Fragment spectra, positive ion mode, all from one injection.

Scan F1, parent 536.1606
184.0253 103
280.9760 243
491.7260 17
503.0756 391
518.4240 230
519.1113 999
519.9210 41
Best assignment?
Likely siloxane background ion. This scan alone may not settle the call. Retention time: 530 s.

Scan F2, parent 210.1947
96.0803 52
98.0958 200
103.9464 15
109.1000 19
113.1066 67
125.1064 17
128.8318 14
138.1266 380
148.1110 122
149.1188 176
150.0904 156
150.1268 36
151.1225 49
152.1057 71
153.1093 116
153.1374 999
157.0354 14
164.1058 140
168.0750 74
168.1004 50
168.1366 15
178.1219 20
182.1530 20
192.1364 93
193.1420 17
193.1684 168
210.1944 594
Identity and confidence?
Ion C12H24N3+, likely [M+H]+ of C12H23N3; structure open. Retention time: 554 s.
Peak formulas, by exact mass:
- 210.1944 C12H24N3+ (precursor)
- 193.1684 C12H21N2+ (loss of NH3)
- 153.1374 C9H17N2+ (loss of C3H7N)
- 149.1188 C10H15N+•
- 138.1266 C9H16N+ (loss of C3H8N2)
- 113.1066 C6H13N2+ (loss of C6H11N)
- 98.0958 C6H12N+ (loss of C6H12N2)
- 96.0803 C6H10N+ (loss of C6H14N2)

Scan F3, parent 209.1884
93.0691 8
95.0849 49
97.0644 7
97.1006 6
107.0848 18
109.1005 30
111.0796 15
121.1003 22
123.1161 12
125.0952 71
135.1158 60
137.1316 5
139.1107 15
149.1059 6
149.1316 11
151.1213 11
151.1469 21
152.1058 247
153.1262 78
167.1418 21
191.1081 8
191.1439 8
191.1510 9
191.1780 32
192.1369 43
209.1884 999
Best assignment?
Ion C14H25O+, likely [M+H]+ of C14H24O; structure open. Retention time: 575 s.
Peak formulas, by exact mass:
- 209.1884 C14H25O+ (precursor)
- 191.1780 C14H23+ (loss of H2O)
- 167.1418 C11H19O+ (loss of C3H6)
- 153.1262 C10H17O+ (loss of C4H8)
- 151.1469 C11H19+ (loss of C3H6O)
- 149.1316 C11H17+ (loss of C3H8O)
- 139.1107 C9H15O+ (loss of C5H10)
- 135.1158 C10H15+ (loss of C4H10O)
- 125.0952 C8H13O+ (loss of C6H12)
- 123.1161 C9H15+ (loss of C5H10O)
- 121.1003 C9H13+ (loss of C5H12O)
- 111.0796 C7H11O+ (loss of C7H14)
- 109.1005 C8H13+ (loss of C6H12O)
- 107.0848 C8H11+ (loss of C6H14O)
- 95.0849 C7H11+ (loss of C7H14O)

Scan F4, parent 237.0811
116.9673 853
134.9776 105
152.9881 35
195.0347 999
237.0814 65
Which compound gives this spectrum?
Likely calcium adduct ion: CaC8H21O3S+. Retention time: 594 s.

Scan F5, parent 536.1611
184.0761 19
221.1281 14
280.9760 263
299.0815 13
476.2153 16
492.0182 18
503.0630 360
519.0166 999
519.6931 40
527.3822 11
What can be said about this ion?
Likely siloxane background ion. This scan alone may not settle the call. Retention time: 597 s.

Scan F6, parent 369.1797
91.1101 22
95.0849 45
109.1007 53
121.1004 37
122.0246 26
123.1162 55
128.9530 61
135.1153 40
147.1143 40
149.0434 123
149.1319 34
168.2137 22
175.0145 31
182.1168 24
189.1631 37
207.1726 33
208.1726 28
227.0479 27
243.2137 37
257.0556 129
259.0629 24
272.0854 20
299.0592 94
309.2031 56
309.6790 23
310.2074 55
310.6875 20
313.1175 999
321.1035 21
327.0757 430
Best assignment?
Neutral losses: C4H8 to 313.1175. Small ions: 149.0434 C5H9O5+, 123.1162 C9H15+, 109.1007 C8H13+. Retention time: 612 s.

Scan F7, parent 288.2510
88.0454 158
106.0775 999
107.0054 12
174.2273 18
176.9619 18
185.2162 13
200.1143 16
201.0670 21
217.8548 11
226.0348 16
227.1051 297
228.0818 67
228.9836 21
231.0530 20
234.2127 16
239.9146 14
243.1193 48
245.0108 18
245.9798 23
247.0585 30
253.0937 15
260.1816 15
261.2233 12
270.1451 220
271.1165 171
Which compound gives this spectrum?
Tentative composition C16H34NO3+. Retention time: 615 s.
Peak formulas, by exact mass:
- 106.0775 C8H10+•

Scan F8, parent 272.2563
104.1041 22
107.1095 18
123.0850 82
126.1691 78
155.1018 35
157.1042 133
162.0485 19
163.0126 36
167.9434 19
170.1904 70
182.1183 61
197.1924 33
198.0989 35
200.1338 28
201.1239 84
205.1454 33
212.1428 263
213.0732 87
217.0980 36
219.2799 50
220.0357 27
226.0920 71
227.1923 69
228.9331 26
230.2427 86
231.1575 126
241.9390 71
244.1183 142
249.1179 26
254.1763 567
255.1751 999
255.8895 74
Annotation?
Tentative composition C16H34NO2+. Much of the strong signal is not assigned to this ion. Retention time: 634 s.

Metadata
Organism: Mus musculus
Method: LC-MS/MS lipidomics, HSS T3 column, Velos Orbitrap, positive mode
Material: lung
Strain: C57BL/6J
Data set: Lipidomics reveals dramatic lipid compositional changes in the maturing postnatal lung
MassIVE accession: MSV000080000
